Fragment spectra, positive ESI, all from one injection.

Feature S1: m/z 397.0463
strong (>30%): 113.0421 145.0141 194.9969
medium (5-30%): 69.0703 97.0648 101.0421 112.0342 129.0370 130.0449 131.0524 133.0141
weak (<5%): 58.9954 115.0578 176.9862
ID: Fragments with one fitting formula: 97.0648 C6H9O+, 69.0703 C5H9+. No formula scored well. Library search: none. Retention time: 8.6 min.

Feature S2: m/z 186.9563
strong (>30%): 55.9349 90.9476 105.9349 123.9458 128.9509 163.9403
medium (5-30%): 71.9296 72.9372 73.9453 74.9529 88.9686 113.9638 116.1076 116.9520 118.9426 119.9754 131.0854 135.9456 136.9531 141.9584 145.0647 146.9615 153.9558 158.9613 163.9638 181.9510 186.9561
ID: Reads as inorganic or metal-containing ion. Retention time: 8.6 min.

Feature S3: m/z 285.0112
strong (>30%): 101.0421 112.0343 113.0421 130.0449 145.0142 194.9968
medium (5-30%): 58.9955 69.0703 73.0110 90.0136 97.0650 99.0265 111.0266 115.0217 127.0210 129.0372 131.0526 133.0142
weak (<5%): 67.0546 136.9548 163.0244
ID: Candidate ion formulas, none certain: C9H9N4O3S2+ (score 0.80, explains 84%). Top candidate: [M+H]+ of C9H8N4O3S2. Under C9H9N4O3S2+: main product ions: 129.0372 C6H9OS+, 127.0210 C6H7OS+, 115.0217 C5H7OS+, 113.0421 C6H9S+, 111.0266 C6H7S+, 99.0265 C5H7S+, 97.0650 C6H9O+, 73.0110 C3H5S+, 67.0546 C5H7+, 58.9955 C2H3S+. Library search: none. Retention time: 8.6 min.

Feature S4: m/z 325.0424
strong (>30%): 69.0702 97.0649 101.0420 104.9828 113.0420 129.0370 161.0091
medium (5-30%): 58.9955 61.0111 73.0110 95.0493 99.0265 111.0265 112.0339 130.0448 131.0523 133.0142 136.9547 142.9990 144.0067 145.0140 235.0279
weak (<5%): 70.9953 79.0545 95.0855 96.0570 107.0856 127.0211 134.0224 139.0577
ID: Candidate ion formulas, none certain: C12H13N4O3S2+ (score 0.79, explains 100%). Top candidate: [M+H]+ of C12H12N4O3S2. Under C12H13N4O3S2+: fragments: 235.0279 C9H7N4O2S+, 142.9990 C6H7S2+, 139.0577 C8H11S+, 129.0370 C6H9OS+, 127.0211 C6H7OS+, 113.0420 C6H9S+, 111.0265 C6H7S+, 107.0856 C8H11+, 104.9828 C3H5S2+, 101.0420 C5H9S+, 99.0265 C5H7S+, 97.0649 C6H9O+, 95.0493 C6H7O+, 79.0545 C6H7+, 73.0110 C3H5S+, 70.9953 C3H3S+, 69.0702 C5H9+, 61.0111 C2H5S+, 58.9955 C2H3S+. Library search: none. Retention time: 8.6 min.

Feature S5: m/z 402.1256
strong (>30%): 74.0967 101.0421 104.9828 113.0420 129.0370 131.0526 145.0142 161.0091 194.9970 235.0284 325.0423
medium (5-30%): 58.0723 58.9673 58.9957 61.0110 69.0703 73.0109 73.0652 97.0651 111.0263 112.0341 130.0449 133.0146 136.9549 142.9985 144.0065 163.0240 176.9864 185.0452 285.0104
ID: Fragments with one fitting formula: 97.0651 C6H9O+, 74.0967 C4H12N+, 73.0652 C4H9O+, 69.0703 C5H9+. No formula scored well. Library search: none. Retention time: 8.6 min.

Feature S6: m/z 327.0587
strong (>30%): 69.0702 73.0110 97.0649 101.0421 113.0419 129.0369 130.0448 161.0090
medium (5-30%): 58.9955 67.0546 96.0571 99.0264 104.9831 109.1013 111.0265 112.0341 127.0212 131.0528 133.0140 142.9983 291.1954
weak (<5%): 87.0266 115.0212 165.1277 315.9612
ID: Fragments with one fitting formula: 109.1013 C8H13+, 97.0649 C6H9O+, 69.0702 C5H9+, 67.0546 C5H7+. Candidate ion formulas, none certain: C12H15N4O3S2+ (score 0.29, explains 98%); C20H11N2OS+ (score 0.11, explains 79%). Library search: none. Retention time: 8.6 min.

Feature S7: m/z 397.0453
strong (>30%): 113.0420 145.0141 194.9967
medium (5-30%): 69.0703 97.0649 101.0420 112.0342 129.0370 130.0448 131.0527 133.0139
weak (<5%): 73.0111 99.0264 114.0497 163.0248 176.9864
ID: Fragments with one fitting formula: 97.0649 C6H9O+, 69.0703 C5H9+. No formula scored well. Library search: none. Retention time: 8.7 min.

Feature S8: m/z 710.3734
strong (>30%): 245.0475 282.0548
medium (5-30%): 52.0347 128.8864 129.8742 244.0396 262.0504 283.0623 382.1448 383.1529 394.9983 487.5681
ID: Candidate ion formulas, none certain: C34H57NNaO13+ (score 0.17, explains 75%). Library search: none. Retention time: 8.7 min.

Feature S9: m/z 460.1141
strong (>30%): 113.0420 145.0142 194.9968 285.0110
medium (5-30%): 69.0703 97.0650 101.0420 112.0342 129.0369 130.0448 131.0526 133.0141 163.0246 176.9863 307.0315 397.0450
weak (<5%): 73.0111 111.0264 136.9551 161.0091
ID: Fragments with one fitting formula: 97.0650 C6H9O+, 69.0703 C5H9+. No formula scored well. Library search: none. Retention time: 8.8 min.

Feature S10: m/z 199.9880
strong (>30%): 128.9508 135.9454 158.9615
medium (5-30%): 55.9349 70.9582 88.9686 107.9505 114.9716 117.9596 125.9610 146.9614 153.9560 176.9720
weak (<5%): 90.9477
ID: Reads as inorganic or metal-containing ion. Retention time: 8.8 min.

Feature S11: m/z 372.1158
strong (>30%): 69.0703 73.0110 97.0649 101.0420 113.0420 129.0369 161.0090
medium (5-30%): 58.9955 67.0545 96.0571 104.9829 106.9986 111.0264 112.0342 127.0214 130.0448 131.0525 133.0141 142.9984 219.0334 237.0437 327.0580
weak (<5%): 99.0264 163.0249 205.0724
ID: Losses from the precursor: C2H7N to 327.0580. Fragments with one fitting formula: 97.0649 C6H9O+, 69.0703 C5H9+, 67.0545 C5H7+. No formula scored well. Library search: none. Retention time: 8.8 min.

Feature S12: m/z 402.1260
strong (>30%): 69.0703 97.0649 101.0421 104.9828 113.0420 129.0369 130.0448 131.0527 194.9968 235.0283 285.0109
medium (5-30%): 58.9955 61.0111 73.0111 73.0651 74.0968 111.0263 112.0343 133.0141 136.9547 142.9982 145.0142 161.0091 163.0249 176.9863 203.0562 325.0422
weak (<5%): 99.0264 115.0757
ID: Fragments with one fitting formula: 142.9982 C5H3O5+, 97.0649 C6H9O+, 74.0968 C4H12N+, 73.0651 C4H9O+, 69.0703 C5H9+. Candidate ion formulas, none certain: C14H28NO8S2+ (score 0.11, explains 88%). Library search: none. Retention time: 8.8 min.

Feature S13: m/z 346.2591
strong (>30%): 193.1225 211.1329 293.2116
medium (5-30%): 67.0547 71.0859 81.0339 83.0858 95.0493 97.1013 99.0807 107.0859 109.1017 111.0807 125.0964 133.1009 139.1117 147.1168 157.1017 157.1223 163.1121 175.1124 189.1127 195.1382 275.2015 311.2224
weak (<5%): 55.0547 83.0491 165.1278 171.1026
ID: Ion C18H36NO5+, likely [M+NH4]+ of C18H32O5; structure open. Some main peaks are unassigned, so the spectrum may be mixed. Retention time: 8.8 min.

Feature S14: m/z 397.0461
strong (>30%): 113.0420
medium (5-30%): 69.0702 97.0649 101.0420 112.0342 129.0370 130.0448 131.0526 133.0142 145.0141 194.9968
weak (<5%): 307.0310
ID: Fragments with one fitting formula: 97.0649 C6H9O+, 69.0702 C5H9+. Candidate ion formulas, none certain: C14H13N4O8S+ (score 0.11, explains 97%). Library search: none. Retention time: 8.8 min.

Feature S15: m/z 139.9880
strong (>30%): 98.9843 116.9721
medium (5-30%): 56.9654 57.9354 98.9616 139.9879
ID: Reads as inorganic or metal-containing ion. Retention time: 8.8 min.

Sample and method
Acquired on: Q Exactive
Material: Onions
Method: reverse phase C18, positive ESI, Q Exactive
Extract: methanol-water 4:1
Data set: Burger ingredients common human diet
